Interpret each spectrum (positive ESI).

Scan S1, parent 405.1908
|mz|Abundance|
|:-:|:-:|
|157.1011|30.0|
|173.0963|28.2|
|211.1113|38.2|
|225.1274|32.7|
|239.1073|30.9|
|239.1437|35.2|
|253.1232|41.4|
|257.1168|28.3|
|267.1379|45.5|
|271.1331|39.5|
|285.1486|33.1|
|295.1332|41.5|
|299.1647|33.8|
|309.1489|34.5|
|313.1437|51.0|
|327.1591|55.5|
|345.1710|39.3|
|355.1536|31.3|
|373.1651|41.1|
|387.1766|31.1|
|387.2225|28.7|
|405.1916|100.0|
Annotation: Composition C22H29O7+; not identified further. (p = 1.00). Retention time: 8.5 min.
Annotated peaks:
  405.1916 precursor
  373.1651 C21H25O6+
  345.1710 C20H25O5+
  313.1437 C19H21O4+
  309.1489 C20H21O3+
  299.1647 C19H23O3+
  295.1332 C19H19O3+
  285.1486 C18H21O3+
  271.1331 C17H19O3+
  267.1379 C18H19O2+
  253.1232 C17H17O2+
  239.1437 C17H19O+
  239.1073 C16H15O2+
  225.1274 C16H17O+
  173.0963 C12H13O+
  157.1011 C12H13+

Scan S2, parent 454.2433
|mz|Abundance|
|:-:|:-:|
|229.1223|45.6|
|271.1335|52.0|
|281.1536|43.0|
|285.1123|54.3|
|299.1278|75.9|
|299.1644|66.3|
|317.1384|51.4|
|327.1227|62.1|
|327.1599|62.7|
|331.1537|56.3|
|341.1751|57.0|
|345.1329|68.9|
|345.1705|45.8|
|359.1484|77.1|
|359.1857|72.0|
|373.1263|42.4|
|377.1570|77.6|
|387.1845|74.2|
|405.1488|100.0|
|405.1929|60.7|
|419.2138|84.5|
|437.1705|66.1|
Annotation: C23H36NO8+; most likely C23H32O8 as [M+NH4]+. No structure assigned. Some main peaks are unassigned, so the spectrum may be mixed. Retention time: 8.5 min.

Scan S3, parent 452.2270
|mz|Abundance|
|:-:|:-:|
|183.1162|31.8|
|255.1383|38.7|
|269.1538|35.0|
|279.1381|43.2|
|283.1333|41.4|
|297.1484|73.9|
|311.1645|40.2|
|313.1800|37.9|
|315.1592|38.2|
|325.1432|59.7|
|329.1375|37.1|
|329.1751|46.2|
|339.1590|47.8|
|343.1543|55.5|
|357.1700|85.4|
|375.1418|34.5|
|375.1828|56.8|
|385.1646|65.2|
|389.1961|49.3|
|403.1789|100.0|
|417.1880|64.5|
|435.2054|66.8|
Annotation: C23H34NO8+; most likely C23H30O8 as [M+NH4]+. No structure assigned. Retention time: 8.6 min.

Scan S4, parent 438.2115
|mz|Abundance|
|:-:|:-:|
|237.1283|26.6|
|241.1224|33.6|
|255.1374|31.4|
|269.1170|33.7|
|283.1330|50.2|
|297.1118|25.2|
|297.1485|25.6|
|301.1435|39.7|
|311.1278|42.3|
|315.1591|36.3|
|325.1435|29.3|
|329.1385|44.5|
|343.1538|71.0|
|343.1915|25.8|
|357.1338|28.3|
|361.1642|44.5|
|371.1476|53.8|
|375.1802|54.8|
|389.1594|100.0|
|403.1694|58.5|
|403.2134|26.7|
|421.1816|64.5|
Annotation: C22H32NO8+; most likely C22H28O8 as [M+NH4]+. No structure assigned. Retention time: 8.4 min.

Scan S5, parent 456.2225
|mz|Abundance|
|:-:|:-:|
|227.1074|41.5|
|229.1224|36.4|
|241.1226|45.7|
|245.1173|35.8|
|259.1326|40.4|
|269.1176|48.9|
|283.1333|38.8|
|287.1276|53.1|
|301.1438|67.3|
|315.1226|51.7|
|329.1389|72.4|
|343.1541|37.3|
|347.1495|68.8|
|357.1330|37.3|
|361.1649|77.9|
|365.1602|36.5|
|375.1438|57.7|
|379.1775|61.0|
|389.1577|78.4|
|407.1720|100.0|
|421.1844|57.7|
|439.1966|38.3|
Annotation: C22H34NO9+; most likely C22H30O9 as [M+NH4]+. No structure assigned. Retention time: 8.4 min.

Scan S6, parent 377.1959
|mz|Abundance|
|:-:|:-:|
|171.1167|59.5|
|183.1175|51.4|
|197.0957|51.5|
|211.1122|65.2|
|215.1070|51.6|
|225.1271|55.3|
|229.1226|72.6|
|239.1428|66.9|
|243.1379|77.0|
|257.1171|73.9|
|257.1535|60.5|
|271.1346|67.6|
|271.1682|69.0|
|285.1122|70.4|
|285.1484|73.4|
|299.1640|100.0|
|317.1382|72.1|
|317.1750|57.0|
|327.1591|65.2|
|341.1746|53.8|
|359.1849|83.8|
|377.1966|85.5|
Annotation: C21H29O6+; most likely C21H28O6 as [M+H]+. No structure assigned. Retention time: 8.5 min.

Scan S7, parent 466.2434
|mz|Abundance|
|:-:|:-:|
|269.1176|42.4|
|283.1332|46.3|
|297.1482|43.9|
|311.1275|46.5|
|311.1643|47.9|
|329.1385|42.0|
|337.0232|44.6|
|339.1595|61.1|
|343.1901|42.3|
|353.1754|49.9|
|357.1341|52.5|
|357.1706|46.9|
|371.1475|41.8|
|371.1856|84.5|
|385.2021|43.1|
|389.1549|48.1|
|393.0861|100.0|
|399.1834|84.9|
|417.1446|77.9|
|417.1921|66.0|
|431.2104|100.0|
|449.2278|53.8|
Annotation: C24H36NO8+; most likely C24H32O8 as [M+NH4]+. No structure assigned. Retention time: 8.5 min.

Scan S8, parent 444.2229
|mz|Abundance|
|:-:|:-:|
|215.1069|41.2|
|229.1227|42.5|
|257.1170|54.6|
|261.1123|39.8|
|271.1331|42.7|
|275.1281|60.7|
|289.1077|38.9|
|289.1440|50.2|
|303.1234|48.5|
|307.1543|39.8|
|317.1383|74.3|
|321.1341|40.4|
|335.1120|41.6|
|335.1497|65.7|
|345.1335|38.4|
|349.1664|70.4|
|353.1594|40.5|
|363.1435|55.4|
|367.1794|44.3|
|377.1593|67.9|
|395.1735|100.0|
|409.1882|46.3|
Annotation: C21H34NO9+; most likely C21H30O9 as [M+NH4]+. No structure assigned. Retention time: 8.6 min.

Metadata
Source given for the study: environmental samples
MS platform: Q Exactive
Preparation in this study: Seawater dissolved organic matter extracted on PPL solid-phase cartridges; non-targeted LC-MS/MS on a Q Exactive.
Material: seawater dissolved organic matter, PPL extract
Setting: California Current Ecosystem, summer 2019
Extract: PPL solid-phase extraction
Project: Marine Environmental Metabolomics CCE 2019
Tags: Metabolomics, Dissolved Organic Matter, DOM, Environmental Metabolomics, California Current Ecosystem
